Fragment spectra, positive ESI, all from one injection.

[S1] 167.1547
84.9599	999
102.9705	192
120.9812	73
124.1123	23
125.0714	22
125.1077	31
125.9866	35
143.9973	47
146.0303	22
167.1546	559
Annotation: Ion formula probably C10H19N2+. The call may need more than this one scan. Much of the strong signal is not assigned to this ion. tR 230 s.

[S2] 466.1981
70.0991	51
81.0701	49	C6H9+
91.8900	151
96.9510	58
134.1358	51
161.0902	50
163.0868	210	C9H11N2O+
166.0866	56	C9H12NO2+
171.1521	49
189.1026	68	C11H13N2O+
215.0808	53
239.1178	66	C15H15N2O+
269.9370	58
285.1236	356	C16H17N2O3+
286.1276	79
297.1240	123	C17H17N2O3+
304.1187	358	C16H18NO5+
307.2002	63
319.1310	146
343.1295	94	C18H19N2O5+
406.1769	237	C23H24N3O4+
407.1796	108
408.1907	69
466.1981	999	C25H28N3O6+ precursor
Annotation: Likely formula C25H27N3O6 ([M+H]+, ion C25H28N3O6+). A better scan would help confirm this. Confidence 0.74. tR 230 s.

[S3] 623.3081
53.9338	58
71.0651	62
91.8889	119
124.0762	123	C7H10NO+
126.9157	63
138.0919	226	C8H12NO+
138.9941	62
164.9209	116
166.0861	72	C9H12NO2+
180.1023	110	C10H14NO2+
191.1185	75	C11H15N2O+
287.1392	96	C16H19N2O3+
289.1546	91	C16H21N2O3+
299.1394	529	C17H19N2O3+
300.1433	106
301.1552	999	C17H21N2O3+
302.1587	249
305.1501	226	C16H21N2O4+
317.1507	100	C17H21N2O4+
320.7779	73
408.1923	99	C23H26N3O4+
464.2149	80
468.2122	195
469.2139	86
609.2670	75
621.6258	71
Annotation: Likely formula C33H42N4O8 ([M+H]+, ion C33H43N4O8+). Likely class: Tetrapyrroles and derivatives. Confidence 0.83. tR 230 s.

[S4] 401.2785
58.0657	52	C3H8N+
67.0547	44	C5H7+
69.0705	35	C5H9+
70.0656	162	C4H8N+
79.0545	36	C6H7+
81.0702	77	C6H9+
84.0809	43	C5H10N+
91.8898	45
95.0857	96	C7H11+
98.0967	41	C6H12N+
109.1015	67	C8H13+
124.0760	114	C7H10NO+
125.1615	38
129.0547	49	C6H9O3+
133.1016	51	C10H13+
148.1125	51	C10H14N+
151.1485	38	C11H19+
159.1447	34
166.0867	244	C9H12NO2+
179.9631	37
180.1023	492	C10H14NO2+
181.1055	54
234.0347	40
303.1705	116
335.2776	43
348.7225	39
364.3042	128
401.2785	999	C22H38N2NaO3+ precursor
Annotation: Ion formula probably C22H38N2NaO3+. A better scan would help confirm this. Confidence 0.80. tR 230 s.
Chance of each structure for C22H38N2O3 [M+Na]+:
  CC(=O)NC1CCC2(C)CCC(C(C)C(=O)N3CCCCC3)C(O)C2C1C (0.08)
  CC(=O)NC1CCC2(C)CCC(C(C)C(=O)NC3CCCC3)C(O)C2C1C (0.05)
  CC(C)NC(=O)C(C)C1CCC2(C)CCC(NC(=O)C3CC3)C(C)C2C1O (0.04)
  none of these (0.83)

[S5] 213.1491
67.0546	477	C5H7+
69.0704	216	C5H9+
72.0812	123
79.0546	240	C6H7+
81.0701	982	C6H9+
83.0857	262	C6H11+
85.0651	210	C5H9O+
88.0758	506
93.0701	456	C7H9+
95.0492	120	C6H7O+
95.0857	999	C7H11+
97.0651	243	C6H9O+
100.1124	261
105.0704	159	C8H9+
107.0856	318	C8H11+
109.1017	200	C8H13+
121.1017	173	C9H13+
123.0810	143	C8H11O+
126.1284	101
133.1017	301	C10H13+
135.1175	225	C10H15+
141.1393	154
143.1549	103
149.1331	202	C11H17+
159.1172	140	C12H15+
161.1324	434
169.1703	114
179.1437	246
Annotation: Likely formula C12H20O3 ([M+H]+, ion C12H21O3+). Confidence 0.78. tR 231 s.

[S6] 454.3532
81.0702	150	C6H9+
93.0700	165	C7H9+
95.0857	441	C7H11+
107.0856	158	C8H11+
109.1015	174	C8H13+
113.0964	191	C7H13O+
119.0858	143	C9H11+
129.0915	159	C7H13O2+
143.0860	212	C11H11+
145.1015	246	C11H13+
169.1016	233	C13H13+
187.1487	149	C14H19+
195.1174	146	C15H15+
199.1491	164	C15H19+
225.1640	174	C17H21+
239.1798	303	C18H23+
251.1797	724
252.1825	182
257.1899	180
283.2062	501
347.2736	417
365.2842	999	C26H37O+
366.2881	414
383.2951	936	C26H39O2+
384.2990	248
401.3054	523	C26H41O3+
402.3087	173
419.3159	203	C26H43O4+
Annotation: Likely formula C26H44O5 ([M+NH4]+, ion C26H48NO5+). Likely class: Steroids and steroid derivatives. Confidence 0.90. tR 234 s.

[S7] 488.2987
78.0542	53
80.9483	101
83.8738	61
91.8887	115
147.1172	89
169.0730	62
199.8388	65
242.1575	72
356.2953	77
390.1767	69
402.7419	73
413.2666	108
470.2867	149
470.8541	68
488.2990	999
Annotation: Ion formula probably C26H43NNaO6+. tR 235 s.

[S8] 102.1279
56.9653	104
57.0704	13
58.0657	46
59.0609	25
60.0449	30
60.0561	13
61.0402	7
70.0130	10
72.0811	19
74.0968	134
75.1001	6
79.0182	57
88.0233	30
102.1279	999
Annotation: Likely formula C6H15N ([M+H]+, ion C6H16N+). tR 236 s.

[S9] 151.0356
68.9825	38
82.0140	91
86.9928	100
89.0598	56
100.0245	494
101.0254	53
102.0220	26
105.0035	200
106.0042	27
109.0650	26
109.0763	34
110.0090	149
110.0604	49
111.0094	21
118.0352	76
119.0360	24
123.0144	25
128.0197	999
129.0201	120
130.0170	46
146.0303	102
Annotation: Likely magnesium adduct ion: MgC5H7N2O2+. Confidence 0.79. tR 238 s.

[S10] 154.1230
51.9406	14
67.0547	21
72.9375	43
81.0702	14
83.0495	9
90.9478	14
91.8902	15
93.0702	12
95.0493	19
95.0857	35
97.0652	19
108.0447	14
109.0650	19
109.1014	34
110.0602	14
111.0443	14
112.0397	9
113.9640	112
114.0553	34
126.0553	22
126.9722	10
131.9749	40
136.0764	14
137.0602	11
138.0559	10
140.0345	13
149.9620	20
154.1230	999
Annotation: Ion formula probably C9H16NO+. tR 239 s.

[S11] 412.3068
50.0699	35
91.8891	96
95.0858	89	C7H11+
104.0309	35
105.0703	36
107.1077	43
133.1017	71	C10H13+
147.1173	41	C11H15+
159.1170	65	C12H15+
171.1173	51	C13H15+
173.1331	89	C13H17+
185.1549	39
201.1648	39
213.1278	70	C15H17O+
213.1652	61	C16H21+
228.1053	179
231.1384	60
237.0892	41
271.2065	41
323.2375	59	C23H31O+
341.2276	30
341.2478	999	C23H33O2+
342.2517	268
359.2581	276	C23H35O3+
360.2614	52
Annotation: [M+NH4]+ of C23H38O5; best candidate, uncertain: Norcholic acid, CC(CC(=O)O)C1CCC2C3C(O)CC4CC(O)CCC4(C)C3CC(O)C12C. Likely class: Steroids and steroid derivatives. Confidence 0.59. tR 239 s.
Chance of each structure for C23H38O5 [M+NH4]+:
  Norcholic acid, CC(CC(=O)O)C1CCC2C3C(O)CC4CC(O)CCC4(C)C3CC(O)C12C (0.59)
  Noravicholic acid, CC(CC(=O)O)C1C(O)CC2C3C(O)CC4CC(O)CCC4(C)C3CCC21C (0.08)
  CC(CCC(=O)O)C1CCC2C1C(O)CC1C2C(O)CC2CC(O)CCC21C (0.05)
  CC12CCC(O)CC1CC(O)C1C2CC(O)C2(C)C(CCCC(=O)O)CCC12 (0.03)
  CC(CCC(=O)O)C1CCC2C3C(O)CC4CC(O)CCC4C3CC(O)C12C (0.03)
  none of these (0.22)

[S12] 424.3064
95.0857	79	C7H11+
143.0861	49	C11H11+
145.1015	58	C11H13+
157.1014	56	C12H13+
185.1330	48	C14H17+
199.1488	67	C15H19+
209.1331	85	C16H17+
225.1643	63	C17H21+
227.1435	106	C16H19O+
235.1485	159
245.1540	207
246.1571	47
253.1591	181
271.1696	326
272.1729	64
285.1854	76
297.1856	91
311.2011	52	C21H27O2+
317.2267	209
318.2305	47
335.2375	468	C24H31O+
336.2409	135
353.2480	999	C24H33O2+
354.2514	292
371.2585	382	C24H35O3+
372.2619	106
389.2693	204	C24H37O4+
390.2726	66
Annotation: [M+NH4]+ of C24H38O5; best candidate, uncertain: 7-Ketodeoxycholic acid, CC(CCC(=O)O)C1CCC2C3C(=O)CC4CC(O)CCC4(C)C3CC(O)C12C. Likely class: Steroids and steroid derivatives. Confidence 0.67. tR 239 s.
Chance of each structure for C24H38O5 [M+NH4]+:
  7-Ketodeoxycholic acid, CC(CCC(=O)O)C1CCC2C3C(=O)CC4CC(O)CCC4(C)C3CC(O)C12C (0.67)
  none of these (0.33)

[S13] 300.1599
69.0703	261	C5H9+
84.0810	150	C5H10N+
86.0966	356	C5H12N+
112.0759	993	C6H10NO+
113.0793	65
123.0443	97	C7H7O2+
131.0496	94	C9H7O+
138.0918	44	C8H12NO+
141.0703	185	C11H9+
142.0737	23
149.0600	108	C9H9O2+
152.1073	40
164.1073	83	C10H14NO+
169.0651	682	C12H9O+
170.0684	88
173.0601	129	C11H9O2+
179.1309	36
187.0759	258	C12H11O2+
188.0794	39
189.0917	20
197.0604	240	C13H9O2+
198.0636	38
215.0707	999	C13H11O3+
216.0739	152
300.1597	449	C18H22NO3+ precursor
Annotation: [M+H]+ of C18H21NO3; best candidate, uncertain: O=C(C=CC=CC=Cc1ccc(O)c(O)c1)N1CCCCC1. Confidence 0.56. tR 240 s.
Chance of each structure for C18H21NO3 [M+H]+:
  O=C(C=CC=CC=Cc1ccc(O)c(O)c1)N1CCCCC1 (0.56)
  none of these (0.44)

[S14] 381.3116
67.0547	102	C5H7+
69.0703	69	C5H9+
70.0656	345	C4H8N+
72.0812	999	C4H10N+
81.0701	149	C6H9+
91.8895	77
93.0702	104	C7H9+
95.0858	97	C7H11+
98.0603	77	C5H8NO+
107.0860	82	C8H11+
109.1015	85	C8H13+
113.0599	138	C6H9O2+
121.1014	93	C9H13+
131.0861	68	C10H11+
133.1017	97	C10H13+
173.0967	87	C12H13O+
180.1024	81	C10H14NO2+
216.0762	549
229.1956	74
257.1906	142
346.2747	403	C22H36NO2+
347.2776	102
348.2910	106
363.3015	719	C22H39N2O2+
364.2852	107	C22H38NO3+
364.3054	100
365.3164	77
381.3120	776	C22H41N2O3+ precursor
Annotation: Likely formula C22H40N2O3 ([M+H]+, ion C22H41N2O3+). Confidence 0.85. tR 241 s.
Chance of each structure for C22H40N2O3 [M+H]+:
  CCCCCC(O)C=CC1CCC(=O)C1CCCCC(=O)NCCCCN (in silico) (0.10)
  none of these (0.90)

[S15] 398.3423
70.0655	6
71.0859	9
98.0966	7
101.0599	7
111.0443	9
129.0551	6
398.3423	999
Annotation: Ion formula probably C27H44NO+. A better scan would help confirm this. tR 242 s.

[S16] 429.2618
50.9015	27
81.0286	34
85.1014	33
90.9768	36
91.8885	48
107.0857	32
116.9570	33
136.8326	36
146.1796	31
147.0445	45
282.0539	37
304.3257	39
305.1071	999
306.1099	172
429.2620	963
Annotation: Ion formula probably C24H38NaO5+. A better scan would help confirm this. Much of the strong signal is not assigned to this ion. tR 242 s.

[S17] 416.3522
70.0656	40	C4H8N+
71.0859	75	C5H11+
81.0702	52	C6H9+
84.0809	33	C5H10N+
85.1014	35	C6H13+
95.0857	39	C7H11+
101.0600	71	C5H9O2+
107.0859	33	C8H11+
111.0443	115	C6H7O2+
129.0552	142
133.1015	35	C10H13+
147.0655	92
159.1169	31	C12H15+
161.1327	90	C12H17+
183.1020	35
201.1129	83
204.0541	31
216.1057	58
230.1217	36
255.1956	32
255.2110	81	C19H27+
273.2221	58	C19H29O+
274.2250	47
294.1360	40
398.3434	52	C27H44NO+
399.2903	39
401.2177	59
416.3528	999	C27H46NO2+ precursor
Annotation: Ion formula probably C27H46NO2+. Likely class: Steroids and steroid derivatives. Confidence 0.66. tR 243 s.

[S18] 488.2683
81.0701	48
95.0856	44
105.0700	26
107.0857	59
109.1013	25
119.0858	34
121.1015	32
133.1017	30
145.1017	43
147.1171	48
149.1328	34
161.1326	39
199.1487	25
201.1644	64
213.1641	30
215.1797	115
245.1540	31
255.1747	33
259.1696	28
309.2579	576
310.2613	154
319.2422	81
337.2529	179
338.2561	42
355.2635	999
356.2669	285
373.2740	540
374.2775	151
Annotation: Likely formula C24H38O7S ([M+NH4]+, ion C24H42NO7S+). tR 244 s.

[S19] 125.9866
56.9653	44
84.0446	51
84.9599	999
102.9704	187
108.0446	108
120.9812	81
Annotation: Likely calcium adduct ion: CaC3H4NO2+. Confidence 0.65. tR 245 s.

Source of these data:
Source: Homo sapiens
Acquired on: Q Exactive
Preparation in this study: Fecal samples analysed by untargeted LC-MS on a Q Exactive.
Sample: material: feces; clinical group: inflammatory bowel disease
Data set: IBD Stool Samples Metabolomics
Keywords: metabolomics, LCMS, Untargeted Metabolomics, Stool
